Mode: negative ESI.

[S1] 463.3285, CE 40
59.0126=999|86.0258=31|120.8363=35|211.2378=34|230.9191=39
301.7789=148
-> Best ion formula, uncertain: C24H47O8-. A better scan would help confirm this. Elutes at 391 s.

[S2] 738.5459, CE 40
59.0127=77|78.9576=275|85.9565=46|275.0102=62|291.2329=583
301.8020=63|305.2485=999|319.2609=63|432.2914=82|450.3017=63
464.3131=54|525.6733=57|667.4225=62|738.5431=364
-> A weak lead: PC O-34:4, C42H78NO7P, [M-H]-. A better scan would help confirm this. Estimated probability 0.69. Elutes at 392 s.
Assigned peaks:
  291.2329 C19H31O2-
  305.2485 C20H33O2-
  464.3131 C23H47NO6P-
  738.5431 C42H77NO7P- precursor

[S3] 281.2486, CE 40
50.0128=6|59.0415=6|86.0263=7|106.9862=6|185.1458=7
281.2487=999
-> Best ion formula, uncertain: C18H33O2-. A better scan would help confirm this. Elutes at 393 s.

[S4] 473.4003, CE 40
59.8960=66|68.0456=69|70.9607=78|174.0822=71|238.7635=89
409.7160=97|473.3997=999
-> Best ion formula, uncertain: C31H53O3-. A better scan would help confirm this. Elutes at 393 s.

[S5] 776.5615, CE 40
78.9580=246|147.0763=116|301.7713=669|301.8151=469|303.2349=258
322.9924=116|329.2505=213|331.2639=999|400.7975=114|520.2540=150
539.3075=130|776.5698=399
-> A weak lead: PE O-40:6, C45H80NO7P, [M-H]-. Elutes at 393 s.

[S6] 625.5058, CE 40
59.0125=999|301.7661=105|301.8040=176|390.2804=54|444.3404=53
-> Best ion formula, uncertain: C37H69O7-. A better scan would help confirm this. Elutes at 394 s.

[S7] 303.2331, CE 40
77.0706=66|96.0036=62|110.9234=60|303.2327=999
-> The ion is C20H31O2-. A better scan would help confirm this. Elutes at 395 s.

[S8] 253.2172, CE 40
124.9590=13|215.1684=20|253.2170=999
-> Best ion formula, uncertain: C16H29O2-. A better scan would help confirm this. Elutes at 395 s.

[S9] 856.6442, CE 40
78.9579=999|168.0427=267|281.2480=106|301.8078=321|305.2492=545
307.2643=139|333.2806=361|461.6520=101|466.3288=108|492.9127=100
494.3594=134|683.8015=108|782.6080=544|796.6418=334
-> The ion is C48H91NO9P-. Class: Glycerophospholipids. Estimated probability 0.97. Elutes at 395 s.
Assigned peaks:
  168.0427 C4H11NO4P-
  281.2480 C18H33O2-
  307.2643 C20H35O2-
  466.3288 C23H49NO6P-
  494.3594 C25H53NO6P-
  782.6080 C45H85NO7P- loss of C3H6O2

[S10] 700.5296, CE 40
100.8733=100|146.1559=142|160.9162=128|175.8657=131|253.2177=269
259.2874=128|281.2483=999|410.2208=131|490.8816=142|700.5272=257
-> Likely formula C39H76NO7P ([M-H]-, ion C39H75NO7P-). Class: Glycerophospholipids. Estimated probability 0.82. Elutes at 395 s.
Assigned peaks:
  253.2177 C16H29O2-
  281.2483 C18H33O2-
  700.5272 C39H75NO7P- precursor

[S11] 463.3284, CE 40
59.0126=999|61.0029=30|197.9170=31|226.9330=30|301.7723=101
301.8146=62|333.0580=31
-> Best ion formula, uncertain: C24H47O8-. A better scan would help confirm this. Elutes at 396 s.

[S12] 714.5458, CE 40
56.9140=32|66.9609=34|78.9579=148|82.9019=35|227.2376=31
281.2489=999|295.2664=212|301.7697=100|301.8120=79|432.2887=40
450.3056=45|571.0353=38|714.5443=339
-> Likely formula C40H78NO7P ([M-H]-, ion C40H77NO7P-). Class: Glycerophospholipids. A better scan would help confirm this. Estimated probability 0.92. Elutes at 399 s.
Assigned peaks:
  281.2489 C18H33O2-
  714.5443 C40H77NO7P- precursor

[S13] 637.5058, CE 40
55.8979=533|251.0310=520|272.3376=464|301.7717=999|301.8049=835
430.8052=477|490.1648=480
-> Reads as inorganic or metal-containing ion. Estimated probability 0.65. Elutes at 399 s.

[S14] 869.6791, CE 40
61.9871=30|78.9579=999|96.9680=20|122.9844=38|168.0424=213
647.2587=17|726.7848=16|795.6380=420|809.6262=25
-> The ion is C49H94N2O8P-. Elutes at 399 s.

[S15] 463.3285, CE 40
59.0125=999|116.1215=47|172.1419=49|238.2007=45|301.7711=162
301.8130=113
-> Best ion formula, uncertain: C24H47O8-. A better scan would help confirm this. Elutes at 400 s.

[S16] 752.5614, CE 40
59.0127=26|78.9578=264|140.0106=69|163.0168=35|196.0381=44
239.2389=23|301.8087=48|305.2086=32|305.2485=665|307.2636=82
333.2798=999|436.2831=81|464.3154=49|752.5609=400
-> Likely formula C43H80NO7P ([M-H]-, ion C43H79NO7P-). Class: Glycerophospholipids. A better scan would help confirm this. Estimated probability 0.92. Elutes at 401 s.
Assigned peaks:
  196.0381 C5H11NO5P-
  305.2485 C20H33O2-
  307.2636 C20H35O2-
  333.2798 C22H37O2-
  436.2831 C21H43NO6P-
  752.5609 C43H79NO7P- precursor

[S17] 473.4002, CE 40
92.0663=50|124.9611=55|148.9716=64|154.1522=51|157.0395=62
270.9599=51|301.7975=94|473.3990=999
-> Best ion formula, uncertain: C31H53O3-. A better scan would help confirm this. Elutes at 402 s.

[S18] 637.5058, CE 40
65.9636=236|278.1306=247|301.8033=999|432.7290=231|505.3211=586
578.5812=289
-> Reads as inorganic or metal-containing ion. Estimated probability 0.65. Elutes at 403 s.

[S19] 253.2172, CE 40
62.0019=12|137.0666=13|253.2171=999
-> Best ion formula, uncertain: C16H29O2-. A better scan would help confirm this. Elutes at 404 s.

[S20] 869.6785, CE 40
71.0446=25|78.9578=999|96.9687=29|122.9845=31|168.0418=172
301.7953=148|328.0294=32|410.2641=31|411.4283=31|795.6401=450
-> The ion is C49H94N2O8P-. Elutes at 404 s.

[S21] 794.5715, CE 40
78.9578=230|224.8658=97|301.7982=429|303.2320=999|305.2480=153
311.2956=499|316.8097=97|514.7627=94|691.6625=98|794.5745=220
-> The ion is C45H81NO8P-. Class: Glycerophospholipids. A better scan would help confirm this. Estimated probability 0.98. Elutes at 404 s.
Assigned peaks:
  303.2320 C20H31O2-
  305.2480 C20H33O2-
  311.2956 C20H39O2-
  794.5745 C45H81NO8P- precursor

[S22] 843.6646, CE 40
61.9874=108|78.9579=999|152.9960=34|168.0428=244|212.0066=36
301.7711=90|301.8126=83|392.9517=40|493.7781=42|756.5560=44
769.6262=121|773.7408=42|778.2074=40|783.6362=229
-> Best ion formula, uncertain: C47H92N2O8P-. Elutes at 405 s.

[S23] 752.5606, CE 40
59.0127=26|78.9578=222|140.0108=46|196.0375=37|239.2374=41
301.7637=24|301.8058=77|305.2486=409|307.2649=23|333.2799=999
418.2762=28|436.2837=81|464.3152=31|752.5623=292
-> The ion is C43H79NO7P-. Class: Glycerophospholipids. A better scan would help confirm this. Estimated probability 0.98. Elutes at 405 s.
Assigned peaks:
  140.0108 C2H7NO4P-
  239.2374 C16H31O-
  305.2486 C20H33O2-
  333.2799 C22H37O2-
  436.2837 C21H43NO6P-
  752.5623 C43H79NO7P- precursor

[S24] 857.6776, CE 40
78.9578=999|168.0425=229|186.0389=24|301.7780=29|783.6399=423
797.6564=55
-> The ion is C48H94N2O8P-. Elutes at 406 s.

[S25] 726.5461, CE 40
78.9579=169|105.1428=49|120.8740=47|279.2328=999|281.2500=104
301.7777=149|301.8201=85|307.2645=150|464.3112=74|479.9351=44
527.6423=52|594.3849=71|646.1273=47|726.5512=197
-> Likely formula C41H78NO7P ([M-H]-, ion C41H77NO7P-). Class: Glycerophospholipids. A better scan would help confirm this. Estimated probability 0.92. Elutes at 406 s.
Assigned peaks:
  279.2328 C18H31O2-
  307.2645 C20H35O2-
  726.5512 C41H77NO7P- precursor

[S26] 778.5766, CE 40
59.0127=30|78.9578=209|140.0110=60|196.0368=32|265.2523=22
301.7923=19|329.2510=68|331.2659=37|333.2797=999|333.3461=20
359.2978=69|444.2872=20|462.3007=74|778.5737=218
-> Likely formula C45H82NO7P ([M-H]-, ion C45H81NO7P-). Class: Glycerophospholipids. A better scan would help confirm this. Estimated probability 0.93. Elutes at 406 s.
Assigned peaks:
  140.0110 C2H7NO4P-
  333.2797 C22H37O2-
  778.5737 C45H81NO7P- precursor

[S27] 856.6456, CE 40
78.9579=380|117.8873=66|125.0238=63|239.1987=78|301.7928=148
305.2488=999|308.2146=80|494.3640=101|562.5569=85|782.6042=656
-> A weak lead: PC O-38:3, C46H88NO7P, [M+CH3COO]-. Estimated probability 0.63. Elutes at 407 s.
Assigned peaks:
  125.0238 C6H5O3-
  305.2488 C20H33O2-
  562.5569 C37H72NO2-
  782.6042 C45H85NO7P- loss of C3H6O2

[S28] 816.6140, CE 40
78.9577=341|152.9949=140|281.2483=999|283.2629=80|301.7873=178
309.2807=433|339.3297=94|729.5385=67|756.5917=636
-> A weak lead: PC O-36:2, C44H86NO7P, [M+HCOO]-. Estimated probability 0.50. Elutes at 407 s.
Assigned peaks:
  152.9949 C3H6O5P-
  281.2483 C18H33O2-
  283.2629 C18H35O2-
  756.5917 C43H83NO7P- loss of C2H4O2

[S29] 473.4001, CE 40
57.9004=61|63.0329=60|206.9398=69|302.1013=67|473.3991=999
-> Best ion formula, uncertain: C31H53O3-. A better scan would help confirm this. Elutes at 407 s.

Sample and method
Species: Homo sapiens
MS platform: Thermo Q Exactive HF hybrid Orbitrap
Sample metadata: time: 4 days; treatment: mock infection (DMEM only); material: A549 cells; strain: A549
Study: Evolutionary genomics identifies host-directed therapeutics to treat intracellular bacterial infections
